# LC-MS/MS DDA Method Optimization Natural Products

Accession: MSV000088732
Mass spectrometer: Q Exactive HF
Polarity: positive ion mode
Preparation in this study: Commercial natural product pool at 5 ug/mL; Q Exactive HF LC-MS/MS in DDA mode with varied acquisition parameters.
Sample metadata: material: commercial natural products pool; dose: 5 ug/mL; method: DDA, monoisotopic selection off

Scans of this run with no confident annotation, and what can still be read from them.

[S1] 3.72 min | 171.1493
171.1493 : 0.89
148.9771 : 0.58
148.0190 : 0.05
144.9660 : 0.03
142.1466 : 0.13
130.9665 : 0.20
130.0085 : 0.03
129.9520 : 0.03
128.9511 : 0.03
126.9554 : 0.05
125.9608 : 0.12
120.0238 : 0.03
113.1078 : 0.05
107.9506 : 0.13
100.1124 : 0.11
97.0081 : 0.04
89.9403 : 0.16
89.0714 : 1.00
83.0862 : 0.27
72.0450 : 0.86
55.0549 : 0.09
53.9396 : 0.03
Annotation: Tentatively 3-Cyclohexyl-1,1-dimethylurea, CN(C)C(=O)NC1CCCCC1 or a related isomer (C9H18N2O, [M+H]+).
Peaks: 55.0549 = C4H7+; 72.0450 = C3H6NO+ (C6H13N lost); 83.0862 = C6H11+ (C3H8N2O lost); 89.0714 = C3H9N2O+ (C6H10 lost); 100.1124 = C6H14N+ (C3H5NO lost); 113.1078 = C6H13N2+ (C3H6O lost); 171.1493 = precursor
Ranked candidates for C9H18N2O [M+H]+: 3-Cyclohexyl-1,1-dimethylurea, CN(C)C(=O)NC1CCCCC1, p=0.47; not listed, p=0.53

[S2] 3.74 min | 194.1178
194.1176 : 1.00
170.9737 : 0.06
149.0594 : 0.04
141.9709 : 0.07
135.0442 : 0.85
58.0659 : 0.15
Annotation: [M]+ of C11H16NO2; best candidate, uncertain: (4-carboxyphenyl)methyl-trimethylazanium, C[N+](C)(C)Cc1ccc(C(=O)O)cc1.
Peaks: 58.0659 = C3H8N+; 135.0442 = C8H7O2+ (C3H9N lost); 149.0594 = C9H9O2+ (C2H7N lost); 194.1176 = precursor
Ranked candidates for C11H16NO2 [M]+: (4-carboxyphenyl)methyl-trimethylazanium, C[N+](C)(C)Cc1ccc(C(=O)O)cc1, p=0.56; (3-carboxyphenyl)methyl-trimethylazanium, C[N+](C)(C)Cc1cccc(C(=O)O)c1, p=0.06; not listed, p=0.38

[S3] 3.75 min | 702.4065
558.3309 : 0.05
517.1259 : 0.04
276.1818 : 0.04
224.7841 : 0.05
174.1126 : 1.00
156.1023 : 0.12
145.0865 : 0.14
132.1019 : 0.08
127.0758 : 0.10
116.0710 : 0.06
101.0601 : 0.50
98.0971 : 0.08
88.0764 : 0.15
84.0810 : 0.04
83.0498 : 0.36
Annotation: Likely Turimycin, COC1C(O)CC(=O)OC(C)CC=CC=CC(O)C(C)CC(CC=O)C1OC1OC(C)C(OC2CC(C)(O)C(O)C(C)O2)C(N(C)C)C1O (C35H59NO13, [M+H]+). Class: Organooxygen compounds.
Peaks: 83.0498 = C5H7O+; 84.0810 = C5H10N+; 88.0764 = C4H10NO+; 98.0971 = C6H12N+; 101.0601 = C5H9O2+; 116.0710 = C5H10NO2+; 127.0758 = C7H11O2+; 132.1019 = C6H14NO2+; 145.0865 = C7H13O3+ (piece *C1CC(C)(O)C(O)C(C)O1); 156.1023 = C8H14NO2+; 174.1126 = C8H16NO3+
Ranked candidates for C35H59NO13 [M+H]+: Turimycin, COC1C(O)CC(=O)OC(C)CC=CC=CC(O)C(C)CC(CC=O)C1OC1OC(C)C(OC2CC(C)(O)C(O)C(C)O2)C(N(C)C)C1O, p=0.78; not listed, p=0.22

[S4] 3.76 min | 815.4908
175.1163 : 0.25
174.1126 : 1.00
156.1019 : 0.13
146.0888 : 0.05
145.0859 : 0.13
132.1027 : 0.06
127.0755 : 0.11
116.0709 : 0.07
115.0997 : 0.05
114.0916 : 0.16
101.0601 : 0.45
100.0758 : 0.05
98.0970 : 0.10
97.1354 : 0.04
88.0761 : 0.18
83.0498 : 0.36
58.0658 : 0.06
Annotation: [M+H]+ of C41H70N2O14; best candidate, uncertain: COC1C(O)CC(=O)OC(C)CC=CC=CC(OC2CCC(N)C(C)O2)C(C)CC(CC=O)C1OC1OC(C)C(OC2CC(C)(O)C(O)C(C)O2)C(N(C)C)C1O. Class: Organooxygen compounds.
Peaks: 58.0658 = C3H8N+; 83.0498 = C5H7O+; 88.0761 = C4H10NO+; 98.0970 = C6H12N+; 100.0758 = C5H10NO+; 101.0601 = C5H9O2+; 114.0916 = C6H12NO+; 116.0709 = C5H10NO2+; 127.0755 = C7H11O2+; 132.1027 = C6H14NO2+; 145.0859 = C7H13O3+; 156.1019 = C8H14NO2+; 174.1126 = C8H16NO3+
Ranked candidates for C41H70N2O14 [M+H]+: COC1C(O)CC(=O)OC(C)CC=CC=CC(OC2CCC(N)C(C)O2)C(C)CC(CC=O)C1OC1OC(C)C(OC2CC(C)(O)C(O)C(C)O2)C(N(C)C)C1O, p=0.60; not listed, p=0.40

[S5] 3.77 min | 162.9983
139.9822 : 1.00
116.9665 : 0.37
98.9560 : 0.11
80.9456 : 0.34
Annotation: Reads as inorganic or metal-containing ion.

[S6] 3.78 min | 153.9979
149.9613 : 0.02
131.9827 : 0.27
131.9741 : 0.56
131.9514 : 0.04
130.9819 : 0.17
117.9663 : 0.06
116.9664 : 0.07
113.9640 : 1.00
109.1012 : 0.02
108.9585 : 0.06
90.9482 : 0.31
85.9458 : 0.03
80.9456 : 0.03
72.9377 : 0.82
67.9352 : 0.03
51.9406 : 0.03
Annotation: Reads as inorganic or metal-containing ion.

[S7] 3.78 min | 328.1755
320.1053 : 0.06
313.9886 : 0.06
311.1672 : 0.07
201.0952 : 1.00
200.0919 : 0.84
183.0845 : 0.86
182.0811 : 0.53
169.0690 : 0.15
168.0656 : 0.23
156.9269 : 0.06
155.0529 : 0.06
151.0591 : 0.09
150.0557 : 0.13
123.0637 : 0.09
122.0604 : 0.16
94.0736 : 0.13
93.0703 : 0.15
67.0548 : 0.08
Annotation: Composition C16H26NO6+; not identified further. A better scan would help confirm this.

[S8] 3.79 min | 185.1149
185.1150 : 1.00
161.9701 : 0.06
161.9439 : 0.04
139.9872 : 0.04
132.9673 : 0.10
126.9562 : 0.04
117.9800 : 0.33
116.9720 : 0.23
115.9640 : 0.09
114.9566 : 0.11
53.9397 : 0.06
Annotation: Reads as inorganic or metal-containing ion.
